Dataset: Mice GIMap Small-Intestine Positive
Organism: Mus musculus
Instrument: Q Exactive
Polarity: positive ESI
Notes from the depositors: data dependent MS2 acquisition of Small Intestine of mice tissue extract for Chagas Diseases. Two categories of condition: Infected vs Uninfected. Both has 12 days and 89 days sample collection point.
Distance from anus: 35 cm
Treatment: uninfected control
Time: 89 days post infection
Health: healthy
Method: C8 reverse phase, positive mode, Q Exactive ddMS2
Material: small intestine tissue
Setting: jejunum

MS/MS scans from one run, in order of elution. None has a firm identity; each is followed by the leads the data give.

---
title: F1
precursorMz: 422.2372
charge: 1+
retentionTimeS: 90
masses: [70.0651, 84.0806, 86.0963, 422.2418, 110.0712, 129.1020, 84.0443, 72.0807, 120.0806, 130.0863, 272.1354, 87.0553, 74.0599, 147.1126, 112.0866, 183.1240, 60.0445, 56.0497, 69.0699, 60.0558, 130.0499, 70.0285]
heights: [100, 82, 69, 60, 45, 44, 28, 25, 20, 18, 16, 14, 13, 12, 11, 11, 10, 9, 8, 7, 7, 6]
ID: By mass alone: 147.1126 C6H15N2O2+, 130.0863 C6H12NO2+, 130.0499 C5H8NO3+, 129.1020 C6H13N2O+, 120.0806 C8H10N+, 112.0866 C5H10N3+, 110.0712 C5H8N3+, 87.0553 C3H7N2O+, 86.0963 C5H12N+, 84.0806 C5H10N+, 84.0443 C4H6NO+, 74.0599 C3H8NO+, 72.0807 C4H10N+, 70.0651 C4H8N+, 70.0285 C3H4NO+, 69.0699 C5H9+, 60.0445 C2H6NO+, 56.0497 C3H6N+. Often a marker: 120.0806 (phenylalanine immonium), 110.0712 (histidine immonium), 86.0963 (leucine or isoleucine immonium); isomers are possible. No confident formula. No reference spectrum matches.

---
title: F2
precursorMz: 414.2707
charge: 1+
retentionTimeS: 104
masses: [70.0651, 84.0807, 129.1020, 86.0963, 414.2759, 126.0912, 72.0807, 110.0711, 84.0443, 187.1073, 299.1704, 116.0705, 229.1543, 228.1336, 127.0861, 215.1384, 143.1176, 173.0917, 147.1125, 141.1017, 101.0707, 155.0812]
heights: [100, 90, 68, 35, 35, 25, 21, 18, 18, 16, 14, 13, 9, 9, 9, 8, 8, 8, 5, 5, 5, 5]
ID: Ion C19H36N5O5+, likely [M+H]+ of C19H35N5O5; structure open. (p = 0.87).
Assigned peaks: 70.0651: C4H8N+; 72.0807: C4H10N+; 84.0443: C4H6NO+; 84.0807: C5H10N+; 86.0963: C5H12N+; 101.0707: C4H9N2O+; 110.0711: C5H8N3+; 116.0705: C5H10NO2+; 126.0912: C7H12NO+; 127.0861: C6H11N2O+; 129.1020: C6H13N2O+; 141.1017: C7H13N2O+; 143.1176: C7H15N2O+; 147.1125: C6H15N2O2+; 155.0812: C7H11N2O2+; 173.0917: C7H13N2O3+; 187.1073: C8H15N2O3+; 215.1384: C10H19N2O3+; 228.1336: C10H18N3O3+; 229.1543: C11H21N2O3+; 299.1704: C13H23N4O4+

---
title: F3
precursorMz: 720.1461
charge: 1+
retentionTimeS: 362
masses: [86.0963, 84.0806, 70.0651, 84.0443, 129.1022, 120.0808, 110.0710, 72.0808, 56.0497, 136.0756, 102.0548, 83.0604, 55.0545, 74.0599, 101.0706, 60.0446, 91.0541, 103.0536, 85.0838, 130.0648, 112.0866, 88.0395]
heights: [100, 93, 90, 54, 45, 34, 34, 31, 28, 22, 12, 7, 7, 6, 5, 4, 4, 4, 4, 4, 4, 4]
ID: By mass alone: 136.0756 C8H10NO+, 129.1022 C6H13N2O+, 120.0808 C8H10N+, 110.0710 C5H8N3+, 102.0548 C4H8NO2+, 86.0963 C5H12N+, 84.0806 C5H10N+, 84.0443 C4H6NO+, 83.0604 C4H7N2+, 74.0599 C3H8NO+, 72.0808 C4H10N+, 70.0651 C4H8N+, 56.0497 C3H6N+, 55.0545 C4H7+. Often a marker: 136.0756 (tyrosine immonium), 120.0808 (phenylalanine immonium), 110.0710 (histidine immonium); isomers are possible. No confident formula. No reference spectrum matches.

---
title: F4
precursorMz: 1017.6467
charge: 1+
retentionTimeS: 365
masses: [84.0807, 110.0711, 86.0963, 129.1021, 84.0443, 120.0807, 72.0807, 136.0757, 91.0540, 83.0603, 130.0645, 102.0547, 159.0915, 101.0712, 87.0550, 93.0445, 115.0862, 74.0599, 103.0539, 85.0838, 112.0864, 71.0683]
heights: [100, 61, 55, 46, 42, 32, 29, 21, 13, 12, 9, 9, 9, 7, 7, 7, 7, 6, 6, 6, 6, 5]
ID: By mass alone: 159.0915 C10H11N2+, 136.0757 C8H10NO+, 130.0645 C9H8N+, 129.1021 C6H13N2O+, 120.0807 C8H10N+, 115.0862 C5H11N2O+, 112.0864 C5H10N3+, 110.0711 C5H8N3+, 103.0539 C8H7+, 102.0547 C4H8NO2+, 101.0712 C4H9N2O+, 93.0445 C5H5N2+, 91.0540 C7H7+, 87.0550 C3H7N2O+, 86.0963 C5H12N+, 84.0807 C5H10N+, 84.0443 C4H6NO+, 83.0603 C4H7N2+, 74.0599 C3H8NO+, 72.0807 C4H10N+. Often a marker: 136.0757 (tyrosine immonium), 120.0807 (phenylalanine immonium), 110.0711 (histidine immonium); isomers are possible. No confident formula. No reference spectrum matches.

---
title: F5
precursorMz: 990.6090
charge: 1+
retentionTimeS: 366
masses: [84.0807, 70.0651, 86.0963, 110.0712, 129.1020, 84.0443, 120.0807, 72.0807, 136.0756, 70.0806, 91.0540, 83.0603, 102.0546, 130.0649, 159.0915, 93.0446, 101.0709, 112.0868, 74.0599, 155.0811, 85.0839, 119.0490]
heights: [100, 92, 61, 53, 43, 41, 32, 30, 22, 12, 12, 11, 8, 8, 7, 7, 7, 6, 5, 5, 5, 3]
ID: By mass alone: 159.0915 C10H11N2+, 155.0811 C7H11N2O2+, 136.0756 C8H10NO+, 130.0649 C9H8N+, 129.1020 C6H13N2O+, 120.0807 C8H10N+, 112.0868 C5H10N3+, 110.0712 C5H8N3+, 102.0546 C4H8NO2+, 101.0709 C4H9N2O+, 93.0446 C5H5N2+, 91.0540 C7H7+, 86.0963 C5H12N+, 84.0807 C5H10N+, 84.0443 C4H6NO+, 83.0603 C4H7N2+, 74.0599 C3H8NO+, 72.0807 C4H10N+, 70.0651 C4H8N+. Often a marker: 136.0756 (tyrosine immonium), 120.0807 (phenylalanine immonium), 110.0712 (histidine immonium); isomers are possible. No confident formula. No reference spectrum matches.

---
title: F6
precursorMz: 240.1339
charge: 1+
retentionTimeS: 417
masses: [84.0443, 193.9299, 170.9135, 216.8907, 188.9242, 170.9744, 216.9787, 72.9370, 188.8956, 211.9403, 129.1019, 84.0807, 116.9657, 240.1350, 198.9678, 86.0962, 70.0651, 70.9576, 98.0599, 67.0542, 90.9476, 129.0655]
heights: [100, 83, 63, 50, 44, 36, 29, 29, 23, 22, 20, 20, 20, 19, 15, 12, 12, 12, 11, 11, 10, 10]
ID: Tentative composition C11H18N3O3+. Some main peaks are unassigned, so the spectrum may be mixed.
